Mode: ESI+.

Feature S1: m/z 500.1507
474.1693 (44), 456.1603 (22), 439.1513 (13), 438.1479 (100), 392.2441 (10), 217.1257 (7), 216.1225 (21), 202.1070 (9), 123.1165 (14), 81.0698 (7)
Mass differences fit CO2 to 456.1603. Small ions: 123.1165 C9H15+, 81.0698 C6H9+. Retention 3.5 min.

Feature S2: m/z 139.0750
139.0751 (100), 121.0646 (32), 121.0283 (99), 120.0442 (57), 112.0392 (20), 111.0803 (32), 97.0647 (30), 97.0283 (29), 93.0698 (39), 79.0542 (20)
Ion formula C8H11O2+; adduct and structure open. Estimated probability 1.00. Retention 4.2 min.
Fragment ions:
  79.0542: C6H7+ loss of C2H4O2
  93.0698: C7H9+ loss of CH2O2
  97.0283: C5H5O2+ loss of C3H6
  97.0647: C6H9O+ loss of C2H2O
  111.0803: C7H11O+ loss of CO
  121.0646: C8H9O+ loss of H2O
  139.0751: C8H11O2+ precursor

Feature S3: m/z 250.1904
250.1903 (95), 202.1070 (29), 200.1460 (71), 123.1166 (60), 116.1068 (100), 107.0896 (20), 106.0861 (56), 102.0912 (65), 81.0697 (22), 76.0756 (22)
Small ions: 123.1166 C9H15+, 116.1068 C6H14NO+, 102.0912 C5H12NO+, 81.0697 C6H9+, 76.0756 C3H10NO+. Retention 2.3 min.

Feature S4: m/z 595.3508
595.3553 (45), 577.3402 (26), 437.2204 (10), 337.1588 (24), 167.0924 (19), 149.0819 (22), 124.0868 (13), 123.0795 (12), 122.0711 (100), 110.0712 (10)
Mass differences fit H2O to 577.3402. Small ions: 167.0924 C7H11N4O+, 149.0819 C7H9N4+, 124.0868 C6H10N3+, 122.0711 C6H8N3+, 110.0712 C5H8N3+. Retention 4.3 min.

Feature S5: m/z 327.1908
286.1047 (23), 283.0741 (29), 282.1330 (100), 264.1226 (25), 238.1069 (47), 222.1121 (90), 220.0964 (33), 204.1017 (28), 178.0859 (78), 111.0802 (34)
Mass differences fit C2H7N to 282.1330. Small ions: 111.0802 C7H11O+. Candidate ion formulas, none certain: C16H27N2O5+ 0.27. Retention 3.2 min.

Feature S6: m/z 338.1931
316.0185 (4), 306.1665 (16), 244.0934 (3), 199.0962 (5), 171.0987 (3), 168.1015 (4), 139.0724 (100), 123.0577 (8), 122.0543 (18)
Tentative composition C16H29NNaO5+. Estimated probability 0.51. Retention 2.9 min.
Fragment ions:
  139.0724: C6H12NaO2+
  168.1015: C9H14NO2+
  199.0962: C10H15O4+
  306.1665: C15H25NNaO4+ loss of CH4O

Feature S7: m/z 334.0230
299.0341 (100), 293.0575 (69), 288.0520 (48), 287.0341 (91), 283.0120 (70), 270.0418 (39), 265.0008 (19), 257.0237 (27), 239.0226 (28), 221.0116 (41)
Reads as metal adduct ion. Estimated probability 0.63. Retention 1.5 min.

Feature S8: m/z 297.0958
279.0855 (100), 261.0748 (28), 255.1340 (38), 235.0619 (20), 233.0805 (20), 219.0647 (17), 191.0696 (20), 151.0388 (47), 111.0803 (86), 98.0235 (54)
Tentative composition C14H17O7+. Estimated probability 0.59. Retention 2.9 min.
Fragment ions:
  111.0803: C7H11O+
  151.0388: C8H7O3+
  191.0696: C11H11O3+
  219.0647: C12H11O4+ loss of C2H6O3
  233.0805: C13H13O4+ loss of CH2O2 + H2O
  261.0748: C14H13O5+ loss of 2 H2O
  279.0855: C14H15O6+ loss of H2O

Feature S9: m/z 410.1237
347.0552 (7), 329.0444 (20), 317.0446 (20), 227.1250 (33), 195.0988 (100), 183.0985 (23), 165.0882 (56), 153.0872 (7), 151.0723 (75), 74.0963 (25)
Small ions: 74.0963 C4H12N+. Candidate ion formulas, none certain: C17H25NNaO7S+ 0.24. Retention 1.8 min.

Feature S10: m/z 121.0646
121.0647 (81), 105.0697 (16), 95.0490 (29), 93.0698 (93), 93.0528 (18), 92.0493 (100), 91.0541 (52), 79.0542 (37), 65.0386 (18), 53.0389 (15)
Ion formula C8H9O+; adduct and structure open. Estimated probability 1.00. Retention 3.2 min.
Fragment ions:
  53.0389: C4H5+ loss of C4H4O
  65.0386: C5H5+ loss of C3H4O
  79.0542: C6H7+ loss of C2H2O
  91.0541: C7H7+ loss of CH2O
  93.0698: C7H9+ loss of CO
  95.0490: C6H7O+ loss of C2H2
  121.0647: C8H9O+ precursor

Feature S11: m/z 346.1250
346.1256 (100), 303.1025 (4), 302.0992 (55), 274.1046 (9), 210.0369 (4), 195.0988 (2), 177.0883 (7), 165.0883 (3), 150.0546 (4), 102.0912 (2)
Tentative composition C16H21NNaO6+. Estimated probability 0.57. Retention 3.5 min.
Fragment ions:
  102.0912: C5H12NO+
  150.0546: C8H8NO2+
  165.0883: C8H14NaO2+
  177.0883: C9H14NaO2+
  195.0988: C9H16NaO3+
  210.0369: C7H9NNaO5+
  274.1046: C13H17NNaO4+ loss of C3H4O2
  302.0992: C14H17NNaO5+ loss of C2H4O
  346.1256: C16H21NNaO6+ precursor

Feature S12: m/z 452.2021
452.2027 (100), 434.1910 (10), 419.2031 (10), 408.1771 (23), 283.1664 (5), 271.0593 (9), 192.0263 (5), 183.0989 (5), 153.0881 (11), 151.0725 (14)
Tentative composition C24H31NNaO6+. Another ion of the same compound would help confirm this. Estimated probability 0.64. Retention 4.3 min.
Fragment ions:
  151.0725: C7H12NaO2+
  153.0881: C7H14NaO2+
  183.0989: C8H16NaO3+
  192.0263: C7H7NNaO4+
  271.0593: C15H11O5+
  283.1664: C17H24NaO2+
  408.1771: C22H27NNaO5+ loss of C2H4O
  452.2027: C24H31NNaO6+ precursor

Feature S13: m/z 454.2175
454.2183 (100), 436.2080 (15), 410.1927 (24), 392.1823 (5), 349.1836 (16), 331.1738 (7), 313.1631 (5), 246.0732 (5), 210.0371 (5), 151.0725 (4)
C24H33NNaO6+; most likely C24H33NO6 as [M+Na]+. No structure assigned. Estimated probability 0.90. Retention 4.3 min.
Fragment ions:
  151.0725: C7H12NaO2+
  210.0371: C7H9NNaO5+
  246.0732: C11H13NNaO4+
  313.1631: C16H25O6+
  331.1738: C17H26NNaO4+•
  392.1823: C22H27NNaO4+ loss of C2H6O2
  410.1927: C22H29NNaO5+ loss of C2H4O
  436.2080: C24H31NNaO5+ loss of H2O
  454.2183: C24H33NNaO6+ precursor

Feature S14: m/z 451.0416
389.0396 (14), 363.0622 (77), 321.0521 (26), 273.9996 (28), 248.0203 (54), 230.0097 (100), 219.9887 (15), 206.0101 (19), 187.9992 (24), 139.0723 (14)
Unknown. Retention 1.3 min.

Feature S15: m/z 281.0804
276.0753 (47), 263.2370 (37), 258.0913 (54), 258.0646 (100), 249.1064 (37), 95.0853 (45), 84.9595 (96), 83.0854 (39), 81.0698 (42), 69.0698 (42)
Small ions: 95.0853 C7H11+, 83.0854 C6H11+, 81.0698 C6H9+, 69.0698 C5H9+. Retention 2.5 min.

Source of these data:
Source: Alternaria
Instrument: Q Exactive
Study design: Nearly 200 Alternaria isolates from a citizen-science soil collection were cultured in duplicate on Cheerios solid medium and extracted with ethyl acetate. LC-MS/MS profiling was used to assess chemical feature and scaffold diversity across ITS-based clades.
Time: 3 weeks
Material: fungal culture extract
Method: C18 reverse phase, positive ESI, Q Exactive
Extract: ethyl acetate
Data set: Chemical and Genetic Fungal Diversity
Keywords: LCMS, ALTERNARIA
